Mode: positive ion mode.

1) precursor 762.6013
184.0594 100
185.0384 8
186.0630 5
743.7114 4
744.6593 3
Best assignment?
Tentative composition C42H85NO8P+. Retention time: 1315 s.

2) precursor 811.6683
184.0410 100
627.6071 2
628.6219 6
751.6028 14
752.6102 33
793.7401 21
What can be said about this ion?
Tentative composition C47H92N2O6P+. This scan alone may not settle the call. Retention time: 1321 s.

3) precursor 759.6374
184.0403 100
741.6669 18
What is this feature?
Tentative composition C43H88N2O6P+. This scan alone may not settle the call. Retention time: 1321 s.

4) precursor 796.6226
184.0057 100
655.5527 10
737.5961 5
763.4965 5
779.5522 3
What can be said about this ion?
Tentative composition C46H87NO7P+. Retention time: 1302 s.

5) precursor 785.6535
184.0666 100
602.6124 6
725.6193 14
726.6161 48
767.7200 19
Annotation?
Tentative composition C45H90N2O6P+. Retention time: 1311 s.

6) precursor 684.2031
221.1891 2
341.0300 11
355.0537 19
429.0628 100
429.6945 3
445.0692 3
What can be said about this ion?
Likely siloxane background ion. This scan alone may not settle the call. Retention time: 1295 s.

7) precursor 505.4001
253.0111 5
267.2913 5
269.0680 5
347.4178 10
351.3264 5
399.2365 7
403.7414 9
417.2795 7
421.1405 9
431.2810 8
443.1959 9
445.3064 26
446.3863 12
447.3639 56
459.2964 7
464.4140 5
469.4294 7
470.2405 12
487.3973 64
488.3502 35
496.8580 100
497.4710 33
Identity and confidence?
Tentative composition C30H53N2O4+. This scan alone may not settle the call. Much of the strong signal is not assigned to this ion. Retention time: 1308 s.

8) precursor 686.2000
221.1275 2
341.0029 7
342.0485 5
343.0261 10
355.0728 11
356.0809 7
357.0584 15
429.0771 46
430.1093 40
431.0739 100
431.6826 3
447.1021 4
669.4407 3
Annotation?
Likely siloxane background ion. This scan alone may not settle the call. Retention time: 1295 s.

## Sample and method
Instrument: LTQ Velos ETD
Study design: Cerebrospinal fluid from patients with undiagnosed diseases, their relatives and a reference population of people with no known metabolic disease was analysed by lipidomics and metabolomics. Each patient is compared against the reference population to find outlying metabolites and lipids.
Run type: pooled QC
Method: LC-MS/MS lipidomics, positive mode
Data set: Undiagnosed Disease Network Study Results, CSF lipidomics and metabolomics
